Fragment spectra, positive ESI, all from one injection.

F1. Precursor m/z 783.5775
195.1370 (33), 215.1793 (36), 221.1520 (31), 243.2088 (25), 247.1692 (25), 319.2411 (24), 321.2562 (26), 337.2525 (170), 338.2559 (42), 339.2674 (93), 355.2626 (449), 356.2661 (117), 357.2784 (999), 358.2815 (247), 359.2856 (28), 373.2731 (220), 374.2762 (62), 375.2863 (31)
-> Tentatively CC(CCC(=O)O)C1CCC2C3C(O)CC4CC(OC(=O)CCC(C)C5CCC6C7C(O)CC8CC(O)CCC8(C)C7CC(O)C56C)CCC4(C)C3CCC12C or a related isomer (C48H78O8, [M+H]+). Retention time: 367 s.
Peak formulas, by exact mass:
- m/z 337.2525 C24H33O+
- m/z 339.2674 C24H35O+
- m/z 355.2626 C24H35O2+
- m/z 357.2784 C24H37O2+
- m/z 373.2731 C24H37O3+
Ranked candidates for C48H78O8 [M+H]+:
- CC(CCC(=O)O)C1CCC2C3C(O)CC4CC(OC(=O)CCC(C)C5CCC6C7C(O)CC8CC(O)CCC8(C)C7CC(O)C56C)CCC4(C)C3CCC12C (0.38)
- CC(CCC(=O)OC1CCC2(C)C(C1)CC(O)C1C2CC(O)C2(C)C(C(C)CCC(=O)O)CCC12)C1CCC2C3CCC4CC(O)CCC4(C)C3CC(O)C12C (0.10)
- CC(CCC(=O)OC1CCC2(C)C(C1)CC(O)C1C2CC(O)C2(C)C(C(C)CCC(=O)O)CCC12)C1CCC2C3C(O)CC4CC(O)CCC4(C)C3CCC12C (0.07)
- none of these (0.45)

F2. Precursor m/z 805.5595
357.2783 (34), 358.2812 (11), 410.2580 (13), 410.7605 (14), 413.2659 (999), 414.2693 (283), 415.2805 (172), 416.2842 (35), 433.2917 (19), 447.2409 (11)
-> Tentatively CC(CCC(=O)O)C1CCC2C3C(O)CC4CC(OC(=O)CCC(C)C5CCC6C7C(O)CC8CC(O)CCC8(C)C7CC(O)C56C)CCC4(C)C3CCC12C or a related isomer (C48H78O8, [M+Na]+). Another ion of the same compound would help confirm this. Retention time: 367 s.

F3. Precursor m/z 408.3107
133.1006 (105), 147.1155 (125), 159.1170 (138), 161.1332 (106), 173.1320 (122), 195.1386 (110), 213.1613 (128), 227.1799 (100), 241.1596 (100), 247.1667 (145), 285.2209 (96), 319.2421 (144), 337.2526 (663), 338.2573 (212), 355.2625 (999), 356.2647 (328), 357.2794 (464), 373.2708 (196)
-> Tentatively 7alpha-hydroxy-3-oxo-5beta-cholan-24-oate, CC(CCC(=O)O)C1CCC2C3C(O)CC4CC(=O)CCC4(C)C3CCC12C or a related isomer (C24H38O4, [M+NH4]+). Class: Steroids and steroid derivatives. Retention time: 367 s.
Peak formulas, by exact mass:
- m/z 133.1006 C10H13+
- m/z 147.1155 C11H15+
- m/z 159.1170 C12H15+
- m/z 173.1320 C13H17+
- m/z 319.2421 C24H31+ (loss of H11NO4)
- m/z 337.2526 C24H33O+ (loss of H9NO3)
- m/z 355.2625 C24H35O2+ (loss of 2 H2O + NH3)
- m/z 373.2708 C24H37O3+ (loss of H2O + NH3)
Ranked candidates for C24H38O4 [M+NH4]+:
- 7alpha-hydroxy-3-oxo-5beta-cholan-24-oate, CC(CCC(=O)O)C1CCC2C3C(O)CC4CC(=O)CCC4(C)C3CCC12C (0.41)
- 12alpha-hydroxy-3-oxo-5beta-cholan-24-oate, CC(CCC(=O)O)C1CCC2C3CCC4CC(=O)CCC4(C)C3CC(O)C12C (0.24)
- 3beta-Hydroxy-11-oxo-5beta-cholan-24-oic Acid, CC(CCC(=O)O)C1CCC2C3CCC4CC(O)CCC4(C)C3C(=O)CC12C (0.06)
- CC(CCC(=O)O)C1CCC2C3CC(=O)C4CC(O)CCC4(C)C3CCC12C (0.05)
- none of these (0.24)

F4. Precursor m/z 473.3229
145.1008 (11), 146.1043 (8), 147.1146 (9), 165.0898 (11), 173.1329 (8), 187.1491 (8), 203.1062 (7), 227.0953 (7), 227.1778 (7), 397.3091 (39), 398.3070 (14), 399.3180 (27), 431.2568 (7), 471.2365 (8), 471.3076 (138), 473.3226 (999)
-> Composition C27H46NaO5+; not identified further. Retention time: 371 s.

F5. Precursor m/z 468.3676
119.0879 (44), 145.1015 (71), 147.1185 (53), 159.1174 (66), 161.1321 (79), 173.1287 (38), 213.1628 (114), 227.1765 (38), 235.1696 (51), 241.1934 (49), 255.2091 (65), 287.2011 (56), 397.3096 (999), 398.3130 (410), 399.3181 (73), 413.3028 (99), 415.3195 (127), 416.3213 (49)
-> [M+NH4]+ of C27H46O5; probably trihydroxycholestanoic acid, CC(CCCC(C)C1CCC2C3C(O)CC4CC(O)CCC4(C)C3CC(O)C12C)C(=O)O or a near isomer. Class: Steroids and steroid derivatives. This scan alone may not settle the call. Retention time: 371 s.
Peak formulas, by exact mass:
- m/z 145.1015 C11H13+
- m/z 161.1321 C12H17+
- m/z 213.1628 C16H21+
- m/z 241.1934 C18H25+
- m/z 255.2091 C19H27+
- m/z 397.3096 C27H41O2+ (loss of H9NO3)
- m/z 415.3195 C27H43O3+ (loss of 2 H2O + NH3)
Ranked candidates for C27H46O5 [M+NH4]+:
- trihydroxycholestanoic acid, CC(CCCC(C)C1CCC2C3C(O)CC4CC(O)CCC4(C)C3CC(O)C12C)C(=O)O (0.10)
- CCCC1C(O)C2C(CC(O)C3(C)C(C(C)CCC(=O)O)CCC23)C2(C)CCC(O)CC12 (0.06)
- 1beta,3alpha,7alpha-trihydroxy-5beta-cholestan-26-oic acid, CC(CCCC(C)C1CCC2C3C(O)CC4CC(O)CC(O)C4(C)C3CCC12C)C(=O)O (0.05)
- CC(CCCC(C)C1CC(O)C2C3C(O)CC4CC(O)CCC4(C)C3CCC12C)C(=O)O (0.04)
- none of these (0.75)

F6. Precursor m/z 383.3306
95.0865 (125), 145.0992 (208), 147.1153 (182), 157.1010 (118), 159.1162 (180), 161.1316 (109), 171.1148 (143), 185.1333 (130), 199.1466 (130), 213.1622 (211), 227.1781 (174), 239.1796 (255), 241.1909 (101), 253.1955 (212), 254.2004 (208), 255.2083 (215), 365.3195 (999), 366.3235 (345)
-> C27H43O+; most likely C27H46O3 as [M+H-2H2O]+. No structure assigned. Class: Steroids and steroid derivatives. Retention time: 372 s.
Peak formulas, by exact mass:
- m/z 147.1153 C11H15+
- m/z 157.1010 C12H13+
- m/z 159.1162 C12H15+
- m/z 161.1316 C12H17+
- m/z 199.1466 C15H19+
- m/z 213.1622 C16H21+
- m/z 227.1781 C17H23+
- m/z 239.1796 C18H23+
- m/z 255.2083 C19H27+
- m/z 365.3195 C27H41+ (loss of H2O)

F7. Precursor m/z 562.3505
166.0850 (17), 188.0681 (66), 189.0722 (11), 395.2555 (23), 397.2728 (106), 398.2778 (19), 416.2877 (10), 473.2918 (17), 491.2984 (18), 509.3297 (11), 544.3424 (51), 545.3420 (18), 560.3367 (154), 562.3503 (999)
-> Composition C33H49NNaO5+; not identified further. Retention time: 383 s.

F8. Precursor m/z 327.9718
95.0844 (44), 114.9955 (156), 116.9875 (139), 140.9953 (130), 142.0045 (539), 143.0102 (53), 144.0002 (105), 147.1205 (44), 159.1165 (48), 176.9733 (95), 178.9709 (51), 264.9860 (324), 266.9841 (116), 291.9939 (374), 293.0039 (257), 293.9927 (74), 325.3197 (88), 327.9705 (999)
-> Losses from the precursor: HCl to 291.9939. Small ions: 95.0844 C7H11+. Retention time: 388 s.

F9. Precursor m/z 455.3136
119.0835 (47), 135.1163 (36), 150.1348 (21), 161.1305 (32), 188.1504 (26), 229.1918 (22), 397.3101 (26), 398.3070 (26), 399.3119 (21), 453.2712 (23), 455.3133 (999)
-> Ion formula probably C27H44NaO4+. Another ion of the same compound would help confirm this. Retention time: 396 s.

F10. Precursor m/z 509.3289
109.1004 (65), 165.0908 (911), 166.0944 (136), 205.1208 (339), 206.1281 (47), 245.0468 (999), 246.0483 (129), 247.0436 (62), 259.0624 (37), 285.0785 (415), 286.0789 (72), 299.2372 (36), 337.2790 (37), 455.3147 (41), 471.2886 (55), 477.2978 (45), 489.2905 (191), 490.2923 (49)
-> C29H49O5S+; most likely C29H48O5S as [M+H]+. No structure assigned. Retention time: 397 s.
Peak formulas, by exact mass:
- m/z 109.1004 C8H13+
- m/z 165.0908 C10H13O2+
- m/z 205.1208 C13H17O2+
- m/z 245.0468 C10H13O5S+
- m/z 285.0785 C13H17O5S+
Ranked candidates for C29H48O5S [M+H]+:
- Cc1c(C)c2c(c(C)c1OS(=O)(=O)O)CCC(C)(C=CCC(C)CCCC(C)CCCC(C)C)O2 (in silico) (0.10)
- none of these (0.90)

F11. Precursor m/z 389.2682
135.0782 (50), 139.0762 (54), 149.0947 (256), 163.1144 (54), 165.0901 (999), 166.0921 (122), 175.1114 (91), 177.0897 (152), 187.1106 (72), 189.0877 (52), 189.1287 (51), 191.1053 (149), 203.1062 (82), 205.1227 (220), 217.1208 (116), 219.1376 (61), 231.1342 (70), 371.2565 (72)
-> C24H37O4+; most likely C24H36O4 as [M+H]+. No structure assigned. This scan alone may not settle the call. Retention time: 403 s.
Peak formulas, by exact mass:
- m/z 149.0947 C10H13O+
- m/z 165.0901 C10H13O2+
- m/z 175.1114 C12H15O+
- m/z 177.0897 C11H13O2+
- m/z 187.1106 C13H15O+
- m/z 191.1053 C12H15O2+
- m/z 203.1062 C13H15O2+
- m/z 217.1208 C14H17O2+
- m/z 219.1376 C14H19O2+
- m/z 371.2565 C24H35O3+ (loss of H2O)
Ranked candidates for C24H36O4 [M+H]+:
- CC(=CCCC(C)CCCC1(C)CCc2c(C)c(O)c(C)c(C)c2O1)C(=O)O (in silico) (0.12)
- CCCCCCCC=CC1(C)CCc2c(C)c(OCC(=O)O)c(C)c(C)c2O1 (0.07)
- none of these (0.81)

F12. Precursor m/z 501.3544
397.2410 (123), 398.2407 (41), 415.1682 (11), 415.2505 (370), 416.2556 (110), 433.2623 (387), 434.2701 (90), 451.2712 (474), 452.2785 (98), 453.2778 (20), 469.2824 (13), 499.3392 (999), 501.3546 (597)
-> Composition C29H50NaO5+; not identified further. Another ion of the same compound would help confirm this. Retention time: 419 s.

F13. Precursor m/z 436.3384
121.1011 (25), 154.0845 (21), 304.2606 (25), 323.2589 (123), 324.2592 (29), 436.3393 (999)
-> Composition C24H47NNaO4+; not identified further. Another ion of the same compound would help confirm this. Retention time: 439 s.

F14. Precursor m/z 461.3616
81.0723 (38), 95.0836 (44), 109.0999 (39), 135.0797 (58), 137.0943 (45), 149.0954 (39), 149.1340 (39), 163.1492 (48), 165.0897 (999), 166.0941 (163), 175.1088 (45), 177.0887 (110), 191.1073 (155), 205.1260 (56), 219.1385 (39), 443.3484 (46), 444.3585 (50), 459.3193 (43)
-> C29H49O4+; most likely C29H48O4 as [M+H]+. No structure assigned. Class: Prenol lipids. This scan alone may not settle the call. Retention time: 444 s.
Peak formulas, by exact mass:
- m/z 135.0797 C9H11O+
- m/z 165.0897 C10H13O2+
- m/z 443.3484 C29H47O3+ (loss of H2O)
Ranked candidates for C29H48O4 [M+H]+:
- 13'-carboxy-alpha-tocopherol, Cc1c(C)c2c(c(C)c1O)CCC(C)(CCCC(C)CCCC(C)CCCC(C)C(=O)O)O2 (0.30)
- none of these (0.70)

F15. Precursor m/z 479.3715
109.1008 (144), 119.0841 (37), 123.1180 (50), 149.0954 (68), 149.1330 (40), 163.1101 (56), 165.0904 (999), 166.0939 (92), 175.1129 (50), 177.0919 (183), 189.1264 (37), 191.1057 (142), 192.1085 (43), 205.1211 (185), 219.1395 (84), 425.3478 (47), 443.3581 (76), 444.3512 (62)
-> C29H51O5+; most likely C29H50O5 as [M+H]+. No structure assigned. This scan alone may not settle the call. Retention time: 444 s.
Peak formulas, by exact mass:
- m/z 109.1008 C8H13+
- m/z 149.0954 C10H13O+
- m/z 163.1101 C11H15O+
- m/z 165.0904 C10H13O2+
- m/z 191.1057 C12H15O2+
- m/z 205.1211 C13H17O2+
Ranked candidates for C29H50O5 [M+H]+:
- Cc1c(C)c2c(c(C)c1O)CCC(C)(CCCC(C)CCCC(C)(O)CCC(O)C(C)(C)O)O2 (0.26)
- Cc1c(C)c2c(c(C)c1O)CCC(C)(CCCC(CO)CCCC(CO)CCCC(C)CO)O2 (0.08)
- CCC(O)C(O)CCC(C)(O)CCCC(C)CCCC1(C)CCc2c(C)c(O)c(C)c(C)c2O1 (0.07)
- none of these (0.59)

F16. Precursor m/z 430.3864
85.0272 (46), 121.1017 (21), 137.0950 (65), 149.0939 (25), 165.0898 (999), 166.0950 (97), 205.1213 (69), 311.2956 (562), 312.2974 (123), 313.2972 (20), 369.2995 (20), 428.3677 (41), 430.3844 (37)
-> Composition C25H52NO4+; not identified further. This scan alone may not settle the call. Retention time: 446 s.
Peak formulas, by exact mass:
- m/z 85.0272 C4H5O2+
- m/z 137.0950 C9H13O+
- m/z 165.0898 C10H13O2+
- m/z 430.3844 precursor

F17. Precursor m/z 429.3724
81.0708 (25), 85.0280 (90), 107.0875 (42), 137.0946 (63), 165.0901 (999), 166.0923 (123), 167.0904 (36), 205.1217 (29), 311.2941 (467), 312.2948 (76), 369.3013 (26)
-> C29H49O2+; most likely C29H48O2 as [M+H]+. No structure assigned. Class: Prenol lipids. This scan alone may not settle the call. Retention time: 447 s.
Peak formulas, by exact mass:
- m/z 85.0280 C4H5O2+
- m/z 137.0946 C9H13O+
- m/z 165.0901 C10H13O2+
- m/z 311.2941 C20H39O2+
Ranked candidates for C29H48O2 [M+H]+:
- Cc1c(C)c2c(c(C)c1O)CCC(C)(C=CCC(C)CCCC(C)CCCC(C)C)O2 (0.17)
- Cc1c(C)c2c(c(C)c1O)CCC(C)(CCCC(C)CCCC(C)CCC1CC1C)O2 (0.05)
- C=C(C)C(CCC(C)CCCC(C)C)CCC1(C)CCc2c(C)c(O)c(C)c(C)c2O1 (0.04)
- CCCCCCCCCCCCCC=CCC1(C)CCc2c(C)c(O)c(C)c(C)c2O1 (0.03)
- none of these (0.71)

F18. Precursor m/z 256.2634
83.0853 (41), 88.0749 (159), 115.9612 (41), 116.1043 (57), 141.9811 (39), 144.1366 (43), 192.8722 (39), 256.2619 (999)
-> Tentatively Palmitamide, CCCCCCCCCCCCCCCC(N)=O or a related isomer (C16H33NO, [M+H]+). Retention time: 473 s.

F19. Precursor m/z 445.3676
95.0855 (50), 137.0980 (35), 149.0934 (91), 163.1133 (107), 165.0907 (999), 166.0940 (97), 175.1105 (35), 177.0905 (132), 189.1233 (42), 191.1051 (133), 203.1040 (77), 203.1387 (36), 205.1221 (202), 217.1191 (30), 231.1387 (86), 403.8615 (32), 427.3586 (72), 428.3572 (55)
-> Composition C29H49O3+; not identified further. This scan alone may not settle the call. Retention time: 498 s.
Peak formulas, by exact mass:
- m/z 95.0855 C7H11+
- m/z 165.0907 C10H13O2+
- m/z 177.0905 C11H13O2+
- m/z 191.1051 C12H15O2+
- m/z 205.1221 C13H17O2+

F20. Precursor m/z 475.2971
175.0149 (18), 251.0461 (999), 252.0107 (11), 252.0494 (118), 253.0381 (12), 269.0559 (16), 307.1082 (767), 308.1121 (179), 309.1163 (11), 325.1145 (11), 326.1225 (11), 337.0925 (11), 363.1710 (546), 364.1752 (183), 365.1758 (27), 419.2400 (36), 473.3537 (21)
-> C28H44O4P+; most likely C28H43O4P as [M+H]+. No structure assigned. Class: Organic phosphoric acids and derivatives. Retention time: 502 s.
Peak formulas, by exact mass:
- m/z 251.0461 C12H12O4P+
- m/z 307.1082 C16H20O4P+
- m/z 363.1710 C20H28O4P+
Ranked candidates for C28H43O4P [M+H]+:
- bis(2,4-ditert-butylphenyl) hydrogen phosphate, CC(C)(C)c1ccc(OP(=O)(O)Oc2ccc(C(C)(C)C)cc2C(C)(C)C)c(C(C)(C)C)c1 (0.30)
- bis(2,6-ditert-butylphenyl) hydrogen phosphate, CC(C)(C)c1cccc(C(C)(C)C)c1OP(=O)(O)Oc1c(C(C)(C)C)cccc1C(C)(C)C (0.07)
- CC(C)(C)CC(C)(C)c1ccc(OP(=O)(O)Oc2ccc(C(C)(C)CC(C)(C)C)cc2)cc1 (0.04)
- bis(3,5-ditert-butylphenyl) hydrogen phosphate, CC(C)(C)c1cc(OP(=O)(O)Oc2cc(C(C)(C)C)cc(C(C)(C)C)c2)cc(C(C)(C)C)c1 (0.03)
- none of these (0.56)

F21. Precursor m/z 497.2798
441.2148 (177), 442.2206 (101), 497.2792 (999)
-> C28H43NaO4P+; most likely C28H43O4P as [M+Na]+. No structure assigned. Another ion of the same compound would help confirm this. Retention time: 503 s.
Peak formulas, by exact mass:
- m/z 441.2148 C24H35NaO4P+ (loss of C4H8)
- m/z 442.2206 C24H36NaO4P+•
- m/z 497.2792 precursor

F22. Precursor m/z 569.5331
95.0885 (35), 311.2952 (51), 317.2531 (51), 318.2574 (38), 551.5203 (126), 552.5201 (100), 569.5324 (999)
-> Likely inorganic or metal-containing ion. This scan alone may not settle the call. Retention time: 506 s.

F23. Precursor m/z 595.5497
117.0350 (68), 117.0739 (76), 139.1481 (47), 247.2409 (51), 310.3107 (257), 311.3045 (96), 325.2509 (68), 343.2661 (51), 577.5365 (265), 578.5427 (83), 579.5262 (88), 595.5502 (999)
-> Losses from the precursor: H2O to 577.5365. Small ions: 139.1481 C10H19+. Formula candidates: C35H71N4O3+ (60% of fragment height). Retention time: 513 s.

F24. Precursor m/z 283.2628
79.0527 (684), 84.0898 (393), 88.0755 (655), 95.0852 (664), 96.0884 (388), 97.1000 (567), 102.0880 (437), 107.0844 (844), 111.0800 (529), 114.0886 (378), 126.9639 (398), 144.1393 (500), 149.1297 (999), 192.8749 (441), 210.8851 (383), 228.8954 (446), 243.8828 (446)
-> Ion formula probably C18H35O2+. Much of the strong signal is not assigned to this ion. Retention time: 514 s.

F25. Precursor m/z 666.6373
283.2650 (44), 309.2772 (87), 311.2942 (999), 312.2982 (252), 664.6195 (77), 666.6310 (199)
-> Ion formula probably C42H84NO4+. Retention time: 523 s.
Peak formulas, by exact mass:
- m/z 309.2772 C20H37O2+
- m/z 311.2942 C20H39O2+
- m/z 666.6310 precursor
Ranked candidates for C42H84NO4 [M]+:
- dimethylbis[2-(octadecanoyloxy)ethyl]azanium, CCCCCCCCCCCCCCCCCC(=O)OCC[N+](C)(C)CCOC(=O)CCCCCCCCCCCCCCCCC (0.30)
- none of these (0.70)

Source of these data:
Organism: Acinonyx jubatus
Mass spectrometer: maXis
This injection: material: feces; extract: 50% methanol; method: C18 UHPLC, maXis Q-TOF, positive mode; treatment: diet transition phase 3
Title: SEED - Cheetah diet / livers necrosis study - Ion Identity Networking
